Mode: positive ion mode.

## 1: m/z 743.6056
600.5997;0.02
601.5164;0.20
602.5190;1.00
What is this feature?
Tentative formulas, best first: C42H84N2O6P+ (95% of fragment height). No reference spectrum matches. tR 6.5 min.

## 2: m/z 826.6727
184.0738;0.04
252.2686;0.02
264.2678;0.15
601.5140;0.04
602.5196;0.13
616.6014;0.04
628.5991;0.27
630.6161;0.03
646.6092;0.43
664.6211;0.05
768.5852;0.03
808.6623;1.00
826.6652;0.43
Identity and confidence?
Ion formula C48H92NO9+; adduct and structure open. tR 6.5 min.

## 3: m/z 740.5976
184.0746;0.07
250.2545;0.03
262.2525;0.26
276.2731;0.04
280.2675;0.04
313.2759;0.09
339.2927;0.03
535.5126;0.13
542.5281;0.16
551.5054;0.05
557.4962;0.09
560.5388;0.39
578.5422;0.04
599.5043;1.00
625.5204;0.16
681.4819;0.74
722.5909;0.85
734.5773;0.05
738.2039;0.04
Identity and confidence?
Ion formula C43H82NO8+; adduct and structure open. tR 6.6 min.
Annotated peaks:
  262.2525: C18H32N+
  313.2759: C19H37O3+
  535.5126: C35H67O3+
  551.5054: C35H67O4+ (loss of C8H15NO4)
  560.5388: C37H70NO2+ (loss of C6H12O6)
  625.5204: C41H69O4+ (loss of C2H13NO4)
  722.5909: C43H80NO7+ (loss of H2O)

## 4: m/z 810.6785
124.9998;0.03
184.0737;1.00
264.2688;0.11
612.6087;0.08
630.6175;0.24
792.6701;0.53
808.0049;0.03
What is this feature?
Neutral losses: H2O to 792.6701, C6H12O6 to 630.6175. No formula scored well. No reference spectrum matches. tR 6.6 min.

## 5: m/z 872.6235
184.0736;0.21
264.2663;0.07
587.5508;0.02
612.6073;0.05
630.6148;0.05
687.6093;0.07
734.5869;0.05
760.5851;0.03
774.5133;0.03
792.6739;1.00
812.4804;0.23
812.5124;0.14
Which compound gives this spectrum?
Tentatively the lipid SHexCer 42:2;O2 (C48H91NO11S, [M+H-H2O]+). This ion alone may not settle the call. tR 6.7 min.
Annotated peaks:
  184.0736: C9H12O4+•
  612.6073: C42H78NO+
  687.6093: C45H83O2S+ (loss of C3H7NO8)
  792.6739: C48H90NO7+ (loss of SO3)

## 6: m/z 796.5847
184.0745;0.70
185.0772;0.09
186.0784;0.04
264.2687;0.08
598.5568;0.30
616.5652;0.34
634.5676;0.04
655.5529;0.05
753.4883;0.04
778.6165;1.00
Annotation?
Ion formula C45H83NO8P+; adduct and structure open. tR 6.7 min.
Annotated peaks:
  184.0745: C5H15NO4P+
  264.2687: C18H34N+
  598.5568: C40H72NO2+ (loss of C5H11O6P)
  616.5652: C40H74NO3+ (loss of C5H9O5P)

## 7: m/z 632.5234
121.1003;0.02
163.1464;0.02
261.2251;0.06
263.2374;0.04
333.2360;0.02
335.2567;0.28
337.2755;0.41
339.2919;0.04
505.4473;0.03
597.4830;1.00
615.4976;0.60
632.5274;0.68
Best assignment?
Ion formula C39H70NO5+; adduct and structure open. Class: Glycerolipids. tR 6.9 min.
Annotated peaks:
  263.2374: C18H31O+
  335.2567: C21H35O3+
  337.2755: C21H37O3+
  615.4976: C39H67O5+ (loss of NH3)
  632.5274: C39H70NO5+ (precursor)

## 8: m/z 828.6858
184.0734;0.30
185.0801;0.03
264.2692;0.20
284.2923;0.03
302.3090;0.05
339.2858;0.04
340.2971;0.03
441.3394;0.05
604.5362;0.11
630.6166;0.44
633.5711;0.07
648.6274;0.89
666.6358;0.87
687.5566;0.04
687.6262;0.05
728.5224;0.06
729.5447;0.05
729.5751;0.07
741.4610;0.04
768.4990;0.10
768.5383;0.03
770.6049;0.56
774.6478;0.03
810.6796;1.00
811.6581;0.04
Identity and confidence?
Tentatively the lipid HexCer 42:1;O3 (C48H93NO9, [M+H]+). tR 7.1 min.
Annotated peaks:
  184.0734: C9H12O4+•
  264.2692: C18H34N+
  630.6166: C42H80NO2+ (loss of C6H14O7)
  648.6274: C42H82NO3+ (loss of C6H12O6)
  666.6358: C46H82O2+•
  687.6262: C45H83O4+ (loss of C3H11NO5)
  810.6796: C48H92NO8+ (loss of H2O)

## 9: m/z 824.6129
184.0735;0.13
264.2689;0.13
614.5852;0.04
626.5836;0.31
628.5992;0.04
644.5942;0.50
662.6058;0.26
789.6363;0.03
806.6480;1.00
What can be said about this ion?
Tentative composition C47H87NO8P+. tR 7.1 min.
Annotated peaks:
  184.0735: C5H15NO4P+
  264.2689: C18H34N+

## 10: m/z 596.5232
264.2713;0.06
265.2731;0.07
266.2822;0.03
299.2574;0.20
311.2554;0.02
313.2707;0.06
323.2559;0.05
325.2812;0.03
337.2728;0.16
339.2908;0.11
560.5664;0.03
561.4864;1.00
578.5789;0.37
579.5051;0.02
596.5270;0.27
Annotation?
Tentative composition C36H70NO5+. tR 7.3 min.
Annotated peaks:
  299.2574: C18H35O3+
  337.2728: C21H37O3+
  339.2908: C21H39O3+
  561.4864: C36H65O4+ (loss of H2O + NH3)
  596.5270: C36H70NO5+ (precursor)

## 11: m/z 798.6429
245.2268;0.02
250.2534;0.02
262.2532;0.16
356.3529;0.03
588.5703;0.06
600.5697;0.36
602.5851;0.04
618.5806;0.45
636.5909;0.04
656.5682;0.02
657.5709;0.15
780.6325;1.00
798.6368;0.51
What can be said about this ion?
Neutral losses: C6H12O6 to 618.5806. No formula scored well. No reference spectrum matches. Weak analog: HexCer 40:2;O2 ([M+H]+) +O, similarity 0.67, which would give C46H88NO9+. tR 7.3 min.

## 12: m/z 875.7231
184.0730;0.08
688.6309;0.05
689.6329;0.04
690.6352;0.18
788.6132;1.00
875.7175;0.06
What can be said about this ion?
Tentatively the lipid PC 41:1 (C49H96NO8P, [M+NH4]+). tR 7.4 min.
Annotated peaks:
  184.0730: C5H15NO4P+
  690.6352: C48H82O2+•
  788.6132: C44H87NO8P+ (loss of C5H13N)
  875.7175: C49H100N2O8P+ (precursor)

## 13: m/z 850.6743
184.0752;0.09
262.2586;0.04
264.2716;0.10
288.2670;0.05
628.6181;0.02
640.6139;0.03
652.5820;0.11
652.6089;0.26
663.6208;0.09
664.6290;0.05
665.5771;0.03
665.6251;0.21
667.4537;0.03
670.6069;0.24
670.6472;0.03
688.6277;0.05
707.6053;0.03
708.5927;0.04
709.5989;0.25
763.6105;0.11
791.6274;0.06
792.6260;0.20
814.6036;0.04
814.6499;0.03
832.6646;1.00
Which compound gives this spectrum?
Probably HexCer 44:4;O3, C50H91NO9, as [M+H]+. tR 7.5 min.
Annotated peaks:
  184.0752: C12H10NO+
  652.5820: C44H76O3+•
  664.6290: C42H82NO4+ (loss of C8H10O5)
  665.6251: C46H81O2+ (loss of C4H11NO7)
  670.6069: C48H78O+•
  688.6277: C44H82NO4+ (loss of C6H10O5)
  709.5989: C43H81O7+ (loss of C7H11NO2)
  763.6105: C46H83O8+ (loss of C4H9NO)
  832.6646: C50H90NO8+ (loss of H2O)

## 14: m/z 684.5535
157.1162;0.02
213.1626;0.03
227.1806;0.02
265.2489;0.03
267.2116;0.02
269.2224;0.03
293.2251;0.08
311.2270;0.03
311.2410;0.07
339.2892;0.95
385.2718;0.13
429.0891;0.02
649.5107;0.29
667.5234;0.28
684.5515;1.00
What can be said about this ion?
No formula scored well. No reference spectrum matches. tR 7.5 min.

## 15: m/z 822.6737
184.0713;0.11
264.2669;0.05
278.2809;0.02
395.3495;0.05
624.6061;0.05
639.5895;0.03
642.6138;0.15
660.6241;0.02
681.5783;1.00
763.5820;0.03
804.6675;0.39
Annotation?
Neutral losses: H2O to 804.6675, C6H12O6 to 642.6138. No formula scored well. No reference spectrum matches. tR 7.6 min.

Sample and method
Organism: Mus musculus
Run details: genotype: db/db; material: sciatic nerve; enos background: +/+; health: diabetic
Study: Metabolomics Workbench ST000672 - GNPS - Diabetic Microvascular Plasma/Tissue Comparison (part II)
Keywords: Metabolomics Workbench, ST000672, MS analysis
